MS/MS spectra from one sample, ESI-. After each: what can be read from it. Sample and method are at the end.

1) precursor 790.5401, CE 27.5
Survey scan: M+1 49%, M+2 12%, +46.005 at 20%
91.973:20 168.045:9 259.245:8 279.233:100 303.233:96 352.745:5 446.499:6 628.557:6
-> C45H77NO8P-; most likely C45H78NO8P as [M-H]-. No structure assigned. Retention 7.7 min.
Fragment ions: 303.233: C20H31O2-; 279.233: C18H31O2-; 259.245: C19H31-; 168.045: C4H11NO4P-
Ranked candidates for C45H78NO8P [M-H]-: PE-NMe2(20:4(5Z,8Z,11Z,14Z)/18:2(9Z,12Z)), CCCCCC=CCC=CCC=CCC=CCCCC(=O)OCC(COP(=O)(O)OCCN(C)C)OC(=O)CCCCCCCC=CCC=CCCCCC: 0.30; PE-NMe2(18:2(9Z,12Z)/20:4(5Z,8Z,11Z,14Z)), CCCCCC=CCC=CCC=CCC=CCCCC(=O)OC(COC(=O)CCCCCCCC=CCC=CCCCCC)COP(=O)(O)OCCN(C)C: 0.29; none of these: 0.41

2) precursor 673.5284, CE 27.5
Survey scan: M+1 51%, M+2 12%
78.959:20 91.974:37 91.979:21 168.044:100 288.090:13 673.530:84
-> C37H74N2O6P-; most likely C37H75N2O6P as [M-H]-. No structure assigned. Retention 7.7 min.
Fragment ions: 673.530: precursor; 168.044: C4H11NO4P-; 78.959: O3P-

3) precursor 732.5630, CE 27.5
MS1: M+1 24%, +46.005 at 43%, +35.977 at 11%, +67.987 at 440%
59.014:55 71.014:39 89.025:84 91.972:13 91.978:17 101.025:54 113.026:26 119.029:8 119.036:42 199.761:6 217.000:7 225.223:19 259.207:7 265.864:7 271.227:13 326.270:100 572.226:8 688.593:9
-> Probably HexCer 34:0;O4, C40H79NO10, as [M-H]-. Retention 7.8 min.
Fragment ions: 326.270: C19H36NO3-; 271.227: C16H31O3-; 259.207: C18H27O-; 225.223: C15H29O-; 217.000: C7H5O8-; 119.036: C4H7O4-; 113.026: C5H5O3-; 101.025: C4H5O3-; 89.025: C3H5O3-; 71.014: C3H3O2-; 59.014: C2H3O2-

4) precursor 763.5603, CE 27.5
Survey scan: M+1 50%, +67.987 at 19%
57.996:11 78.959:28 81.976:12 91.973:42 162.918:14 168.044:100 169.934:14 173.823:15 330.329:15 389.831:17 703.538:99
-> C40H80N2O9P-; most likely C39H79N2O7P as [M+HCOO]-. No structure assigned. Retention 7.8 min.
Fragment ions: 703.538: C38H76N2O7P- loss of C2H4O2; 168.044: C4H11NO4P-; 78.959: O3P-

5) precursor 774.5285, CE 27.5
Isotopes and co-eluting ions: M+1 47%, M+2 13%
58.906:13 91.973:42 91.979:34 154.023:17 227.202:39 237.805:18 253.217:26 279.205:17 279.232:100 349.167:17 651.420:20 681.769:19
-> Best ion formula, uncertain: C41H77NO10P-. A better scan would help confirm this. Retention 7.9 min.

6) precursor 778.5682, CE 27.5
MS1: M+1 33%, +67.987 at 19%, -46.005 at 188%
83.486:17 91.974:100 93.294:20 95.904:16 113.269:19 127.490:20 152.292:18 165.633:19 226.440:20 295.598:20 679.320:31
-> Best ion formula, uncertain: C41H80NO12-. A better scan would help confirm this. Some main peaks are unassigned, so the spectrum may be mixed. Retention 7.9 min.

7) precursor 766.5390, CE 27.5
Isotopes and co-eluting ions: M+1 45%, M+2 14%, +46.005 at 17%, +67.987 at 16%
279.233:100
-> C43H77NO8P-; most likely C43H78NO8P as [M-H]-. No structure assigned. Retention 8.0 min.
Fragment ions: 279.233: C18H31O2-
Ranked candidates: CCCCCC=CCC=CCCCCCCCC(=O)OCC(COP(=O)(O)OCCN(C)C)OC(=O)CCCCCCCC=CCC=CCCCCC as [M-H]-: 0.20; CCCCCC=CCC=CCCCCCCCC(=O)OCC(OC(=O)CCCCCCCC=CCC=CCCCCC)OP(=O)(O)OCC[N+](C)(C)C as [M-H]-: 0.04; none of these: 0.76

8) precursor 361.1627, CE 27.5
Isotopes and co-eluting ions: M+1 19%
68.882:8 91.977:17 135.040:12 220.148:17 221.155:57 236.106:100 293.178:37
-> C18H26NaO6-; most likely C17H26O4 as [M-H+HCOONa]-. No structure assigned. Another ion of the same compound would help confirm this. Retention 8.0 min.
Fragment ions: 293.178: C17H25O4- loss of CHNaO2; 221.155: C14H21O2-; 220.148: C14H20O2-•

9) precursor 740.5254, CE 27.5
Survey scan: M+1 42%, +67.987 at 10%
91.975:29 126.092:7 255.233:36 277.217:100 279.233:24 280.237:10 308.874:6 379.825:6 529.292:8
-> C41H75NO8P-; most likely C41H76NO8P as [M-H]-. No structure assigned. Retention 8.3 min.
Fragment ions: 529.292: C27H46O8P-; 279.233: C18H31O2-; 277.217: C18H29O2-; 255.233: C16H31O2-
Ranked candidates for C41H76NO8P [M-H]-: CCC=CCC=CCC=CCCCCCCCC(=O)OCC(COP(=O)(O)OCCN(C)C)OC(=O)CCCCCCCCCCCCCCC: 0.18; CCC=CCC=CCC=CCCCCCCCC(=O)OC(COC(=O)CCCCCCCCCCCCCCC)COP(=O)(O)OCCN(C)C: 0.08; none of these: 0.74

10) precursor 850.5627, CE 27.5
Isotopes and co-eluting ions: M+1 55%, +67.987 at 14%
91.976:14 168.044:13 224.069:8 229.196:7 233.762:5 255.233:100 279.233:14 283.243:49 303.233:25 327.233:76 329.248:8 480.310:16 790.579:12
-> Probably PC 38:6, C46H80NO8P, as [M+HCOO]-. A better scan would help confirm this. Retention 8.3 min.
Fragment ions: 329.248: C22H33O2-; 303.233: C20H31O2-; 283.243: C21H31-; 279.233: C18H31O2-; 255.233: C16H31O2-; 229.196: C17H25-; 224.069: C7H15NO5P-; 168.044: C4H11NO4P-

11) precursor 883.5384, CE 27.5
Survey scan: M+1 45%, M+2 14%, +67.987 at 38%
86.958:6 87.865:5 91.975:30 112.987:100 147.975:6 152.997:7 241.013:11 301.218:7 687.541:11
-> The ion is C47H80O13P-. A better scan would help confirm this. Retention 8.5 min.

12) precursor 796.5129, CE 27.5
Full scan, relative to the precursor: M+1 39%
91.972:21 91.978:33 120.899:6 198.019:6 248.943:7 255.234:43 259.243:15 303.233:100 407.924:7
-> C43H75NO10P-; most likely C43H76NO10P as [M-H]-. No structure assigned. Likely class: Glycerophospholipids. Retention 8.6 min.
Fragment ions: 303.233: C20H31O2-; 259.243: C19H31-; 255.234: C16H31O2-

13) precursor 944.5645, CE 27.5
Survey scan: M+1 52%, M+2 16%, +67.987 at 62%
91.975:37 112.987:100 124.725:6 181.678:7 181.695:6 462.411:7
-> The ion is C50H84NNaO12P-. Another ion of the same compound would help confirm this. Retention 8.7 min.

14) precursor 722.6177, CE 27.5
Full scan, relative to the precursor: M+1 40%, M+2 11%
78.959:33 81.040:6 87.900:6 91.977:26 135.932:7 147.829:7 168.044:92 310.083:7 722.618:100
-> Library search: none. Candidate ion formulas, none certain: C39H85N3O6P- (54% of fragment height). Retention 8.7 min.

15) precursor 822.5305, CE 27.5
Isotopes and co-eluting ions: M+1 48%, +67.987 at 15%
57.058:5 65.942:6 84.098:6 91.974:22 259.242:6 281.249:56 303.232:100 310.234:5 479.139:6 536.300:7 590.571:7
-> Probably PS 39:5, C45H78NO10P, as [M-H]-. Retention 8.7 min.
Fragment ions: 590.571: C42H72N-; 536.300: C25H47NO9P-; 303.232: C20H31O2-; 281.249: C18H33O2-

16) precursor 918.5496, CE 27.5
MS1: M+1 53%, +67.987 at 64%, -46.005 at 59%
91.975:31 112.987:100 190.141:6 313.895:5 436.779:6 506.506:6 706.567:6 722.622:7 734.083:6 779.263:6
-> Best ion formula, uncertain: C48H82NNaO12P-. Another ion of the same compound would help confirm this. Retention 8.8 min.
Fragment ions: 112.987: C2H2NaO4-

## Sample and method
MS platform: Thermo Q Exactive Orbitrap
Run type: pooled QC
Run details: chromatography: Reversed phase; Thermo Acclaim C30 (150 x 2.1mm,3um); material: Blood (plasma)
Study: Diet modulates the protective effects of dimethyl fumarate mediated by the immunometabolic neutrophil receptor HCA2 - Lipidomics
